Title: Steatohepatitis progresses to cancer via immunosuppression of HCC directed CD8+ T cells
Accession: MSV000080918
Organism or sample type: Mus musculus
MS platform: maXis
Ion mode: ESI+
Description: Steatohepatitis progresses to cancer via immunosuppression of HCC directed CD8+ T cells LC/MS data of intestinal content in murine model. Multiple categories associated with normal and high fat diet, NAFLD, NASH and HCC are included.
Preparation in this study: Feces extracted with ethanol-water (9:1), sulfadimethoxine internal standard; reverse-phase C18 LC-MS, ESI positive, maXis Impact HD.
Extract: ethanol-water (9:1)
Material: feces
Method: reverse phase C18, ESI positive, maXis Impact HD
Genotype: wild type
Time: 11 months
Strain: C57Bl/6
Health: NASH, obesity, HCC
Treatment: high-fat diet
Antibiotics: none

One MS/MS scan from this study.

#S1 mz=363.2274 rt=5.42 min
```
(363.2269,100) (precursor)
(361.1954,4)
(346.2067,4)
(335.1916,5)
(325.1891,4)
(318.2099,5)
(247.1345,4)
(239.1605,3)
(209.0485,4)
(207.0768,52) (C10H11N2O3+)
(206.0822,5) (C11H12NO3+)
(188.0709,6) (C11H10NO2+)
(161.0714,7) (C9H9N2O+)
(124.0963,4)
```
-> C20H31N2O4+; most likely C20H30N2O4 as [M+H]+. No structure assigned.
